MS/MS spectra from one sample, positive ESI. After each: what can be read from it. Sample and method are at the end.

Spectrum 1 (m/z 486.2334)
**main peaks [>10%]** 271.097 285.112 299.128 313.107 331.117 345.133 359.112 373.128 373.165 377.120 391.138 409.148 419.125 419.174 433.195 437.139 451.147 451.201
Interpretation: Likely calcium adduct ion: CaC18H39N4O7Na+. Retention 6.3 min.

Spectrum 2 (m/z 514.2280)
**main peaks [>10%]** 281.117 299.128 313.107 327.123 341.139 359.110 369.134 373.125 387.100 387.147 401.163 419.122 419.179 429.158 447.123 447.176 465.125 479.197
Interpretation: Composition C24H36NO11+; not identified further. A better scan would help confirm this. Retention 6.3 min.

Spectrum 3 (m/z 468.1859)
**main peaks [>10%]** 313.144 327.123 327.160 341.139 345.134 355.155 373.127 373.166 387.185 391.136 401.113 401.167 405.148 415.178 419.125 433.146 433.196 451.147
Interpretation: Likely formula C22H26O10 ([M+NH4]+, ion C22H30NO10+). Retention 6.3 min.

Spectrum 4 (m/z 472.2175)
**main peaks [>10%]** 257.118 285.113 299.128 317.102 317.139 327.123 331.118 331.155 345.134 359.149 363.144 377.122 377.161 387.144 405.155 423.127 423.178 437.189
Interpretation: Likely formula C22H30O10 ([M+NH4]+, ion C22H34NO10+). Retention 6.4 min.

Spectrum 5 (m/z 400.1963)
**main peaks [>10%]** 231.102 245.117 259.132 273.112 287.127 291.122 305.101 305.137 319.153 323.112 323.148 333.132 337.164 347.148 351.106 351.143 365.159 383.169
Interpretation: Likely formula C19H26O8 ([M+NH4]+, ion C19H30NO8+). Retention 6.4 min.

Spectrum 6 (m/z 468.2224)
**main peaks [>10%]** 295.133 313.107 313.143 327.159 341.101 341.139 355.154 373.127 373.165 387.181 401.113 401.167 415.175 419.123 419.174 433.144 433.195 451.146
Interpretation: Composition C23H34NO9+; not identified further. Much of the strong signal is not assigned to this ion. Retention 6.5 min.

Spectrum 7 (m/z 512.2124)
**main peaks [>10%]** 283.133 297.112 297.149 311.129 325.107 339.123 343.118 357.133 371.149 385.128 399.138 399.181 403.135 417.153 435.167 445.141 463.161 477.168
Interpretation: Tentative composition C24H34NO11+. Retention 6.6 min.

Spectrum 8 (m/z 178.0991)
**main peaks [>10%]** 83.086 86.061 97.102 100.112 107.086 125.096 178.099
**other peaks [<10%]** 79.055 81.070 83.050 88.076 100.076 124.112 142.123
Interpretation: Tentatively 8-chlorooctanamide, NC(=O)CCCCCCCCl (C8H16ClNO, [M+H]+). Retention 6.6 min.
Candidates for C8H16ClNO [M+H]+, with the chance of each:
8-chlorooctanamide, NC(=O)CCCCCCCCl, p=0.64
not listed, p=0.36
Assigned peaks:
m/z 79.055 C6H7+ loss of C2H10ClNO
m/z 81.070 C6H9+ loss of C2H8ClNO
m/z 83.086 C6H11+ loss of C2H6ClNO
m/z 86.061 C4H8NO+ loss of C4H9Cl
m/z 97.102 C7H13+ loss of CH4ClNO
m/z 100.076 C5H10NO+ loss of C3H7Cl
m/z 100.112 C6H14N+ loss of C2H3ClO
m/z 142.123 C8H16NO+ loss of HCl
m/z 178.099 C8H17ClNO+ precursor

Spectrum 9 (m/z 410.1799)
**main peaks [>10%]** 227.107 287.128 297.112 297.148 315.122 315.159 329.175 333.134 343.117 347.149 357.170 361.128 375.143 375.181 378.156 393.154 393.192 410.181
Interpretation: Composition C20H28NO8+; not identified further. Retention 6.6 min.
Assigned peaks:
m/z 227.107 C15H15O2+ loss of C5H13NO6
m/z 287.128 C17H19O4+ loss of C3H9NO4
m/z 297.112 C18H17O4+ loss of C2H11NO4
m/z 297.148 C19H21O3+ loss of CH7NO5
m/z 315.159 C19H23O4+ loss of CH5NO4
m/z 333.134 C18H21O6+ loss of C2H7NO2
m/z 361.128 C19H21O7+ loss of CH7NO
m/z 378.156 C19H24NO7+ loss of CH4O
m/z 410.181 C20H28NO8+ precursor

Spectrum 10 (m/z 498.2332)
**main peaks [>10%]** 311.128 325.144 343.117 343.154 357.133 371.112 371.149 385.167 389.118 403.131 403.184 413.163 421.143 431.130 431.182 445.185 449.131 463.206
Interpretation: Composition C24H36NO10+; not identified further. A better scan would help confirm this. Much of the strong signal is not assigned to this ion. Retention 6.6 min.

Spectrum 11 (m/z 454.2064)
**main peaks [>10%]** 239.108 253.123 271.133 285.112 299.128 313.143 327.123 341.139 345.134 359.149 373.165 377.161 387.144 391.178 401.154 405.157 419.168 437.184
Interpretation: Likely formula C22H28O9 ([M+NH4]+, ion C22H32NO9+). Retention 6.7 min.
Assigned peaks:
m/z 239.108 C16H15O2+
m/z 271.133 C17H19O3+ loss of C5H13NO6
m/z 313.143 C19H21O4+ loss of C3H11NO5
m/z 327.123 C19H19O5+ loss of C3H13NO4
m/z 341.139 C20H21O5+ loss of C2H11NO4
m/z 345.134 C19H21O6+ loss of C3H11NO3
m/z 359.149 C20H23O6+ loss of C2H9NO3
m/z 373.165 C21H25O6+ loss of CH7NO3
m/z 377.161 C20H25O7+ loss of C2H7NO2
m/z 387.144 C21H23O7+ loss of CH9NO2

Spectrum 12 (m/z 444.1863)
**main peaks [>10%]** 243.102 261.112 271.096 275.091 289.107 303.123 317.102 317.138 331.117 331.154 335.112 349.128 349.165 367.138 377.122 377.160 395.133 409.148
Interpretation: Likely formula C20H26O10 ([M+NH4]+, ion C20H30NO10+). Retention 6.7 min.

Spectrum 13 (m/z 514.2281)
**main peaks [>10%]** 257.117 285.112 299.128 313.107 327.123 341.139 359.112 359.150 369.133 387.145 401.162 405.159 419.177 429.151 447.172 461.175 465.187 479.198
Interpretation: Composition C24H36NO11+; not identified further. A better scan would help confirm this. Retention 6.7 min.

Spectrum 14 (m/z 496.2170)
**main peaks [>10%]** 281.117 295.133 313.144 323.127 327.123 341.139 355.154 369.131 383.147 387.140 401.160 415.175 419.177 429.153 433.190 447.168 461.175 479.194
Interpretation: Composition C24H34NO10+; not identified further. Retention 6.7 min.

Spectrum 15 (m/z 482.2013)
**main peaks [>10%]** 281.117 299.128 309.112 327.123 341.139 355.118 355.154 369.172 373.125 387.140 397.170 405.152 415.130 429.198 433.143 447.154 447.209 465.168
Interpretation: Composition C23H32NO10+; not identified further. Retention 6.8 min.

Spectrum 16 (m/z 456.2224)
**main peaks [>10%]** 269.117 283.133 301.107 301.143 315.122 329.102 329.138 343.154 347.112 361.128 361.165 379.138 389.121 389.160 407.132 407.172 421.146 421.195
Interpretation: Likely formula C22H30O9 ([M+NH4]+, ion C22H34NO9+). Retention 6.9 min.

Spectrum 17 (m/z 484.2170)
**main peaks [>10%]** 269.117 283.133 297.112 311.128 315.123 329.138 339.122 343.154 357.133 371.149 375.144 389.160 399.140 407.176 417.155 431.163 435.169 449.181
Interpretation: Likely formula C23H30O10 ([M+NH4]+, ion C23H34NO10+). Retention 6.9 min.

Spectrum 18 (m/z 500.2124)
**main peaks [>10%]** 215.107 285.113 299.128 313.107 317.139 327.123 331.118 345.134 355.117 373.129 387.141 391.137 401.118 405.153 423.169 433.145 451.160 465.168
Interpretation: Composition C23H34NO11+; not identified further. Retention 6.9 min.

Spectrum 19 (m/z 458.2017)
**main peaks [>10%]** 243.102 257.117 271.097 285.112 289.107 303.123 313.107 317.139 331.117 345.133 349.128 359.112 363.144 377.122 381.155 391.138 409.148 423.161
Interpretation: Likely formula C21H28O10 ([M+NH4]+, ion C21H32NO10+). Retention 6.9 min.

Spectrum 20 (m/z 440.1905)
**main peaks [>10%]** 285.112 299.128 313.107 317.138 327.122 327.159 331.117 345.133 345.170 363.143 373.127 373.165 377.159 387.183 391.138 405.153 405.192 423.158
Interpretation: Composition C21H30NO9+; not identified further. Retention 6.9 min.

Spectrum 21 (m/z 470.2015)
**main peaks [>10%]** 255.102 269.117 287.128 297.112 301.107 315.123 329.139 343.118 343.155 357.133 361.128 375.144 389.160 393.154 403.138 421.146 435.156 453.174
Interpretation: Likely formula C22H28O10 ([M+NH4]+, ion C22H32NO10+). Retention 6.9 min.
Assigned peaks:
m/z 255.102 C16H15O3+
m/z 287.128 C17H19O4+ loss of C5H13NO6
m/z 329.139 C19H21O5+ loss of C3H11NO5
m/z 343.118 C19H19O6+ loss of C3H13NO4
m/z 343.155 C20H23O5+ loss of C2H9NO5
m/z 357.133 C20H21O6+ loss of C2H11NO4
m/z 361.128 C19H21O7+ loss of C3H11NO3
m/z 375.144 C20H23O7+ loss of C2H9NO3
m/z 389.160 C21H25O7+ loss of CH7NO3

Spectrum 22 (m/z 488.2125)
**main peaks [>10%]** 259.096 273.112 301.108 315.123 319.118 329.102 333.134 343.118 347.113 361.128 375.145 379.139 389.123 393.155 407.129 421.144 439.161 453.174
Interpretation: Likely formula C22H30O11 ([M+NH4]+, ion C22H34NO11+). Retention 6.9 min.
Assigned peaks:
m/z 259.096 C15H15O4+
m/z 343.118 C19H19O6+ loss of C3H15NO5
m/z 361.128 C19H21O7+ loss of C3H13NO4
m/z 375.145 C20H23O7+ loss of C2H11NO4
m/z 379.139 C19H23O8+ loss of C3H11NO3
m/z 389.123 C20H21O8+ loss of C2H13NO3
m/z 393.155 C20H25O8+ loss of C2H9NO3
m/z 439.161 C21H27O10+ loss of CH7NO

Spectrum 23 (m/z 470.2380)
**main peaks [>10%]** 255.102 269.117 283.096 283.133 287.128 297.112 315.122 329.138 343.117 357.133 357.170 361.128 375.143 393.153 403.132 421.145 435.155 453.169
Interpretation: Likely formula C23H32O9 ([M+NH4]+, ion C23H36NO9+). Much of the strong signal is not assigned to this ion. Retention 7.1 min.

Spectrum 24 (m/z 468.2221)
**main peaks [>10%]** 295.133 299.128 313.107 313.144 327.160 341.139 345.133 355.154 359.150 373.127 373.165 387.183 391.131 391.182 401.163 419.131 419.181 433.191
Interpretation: Likely formula C23H30O9 ([M+NH4]+, ion C23H34NO9+). Retention 7.1 min.

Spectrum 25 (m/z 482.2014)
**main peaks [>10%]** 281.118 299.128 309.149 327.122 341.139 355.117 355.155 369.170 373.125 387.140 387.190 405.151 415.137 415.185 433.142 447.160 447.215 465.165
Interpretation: Composition C23H32NO10+; not identified further. Retention 7.1 min.

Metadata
Source given for the study: environmental samples
Mass spectrometer: Q Exactive
Run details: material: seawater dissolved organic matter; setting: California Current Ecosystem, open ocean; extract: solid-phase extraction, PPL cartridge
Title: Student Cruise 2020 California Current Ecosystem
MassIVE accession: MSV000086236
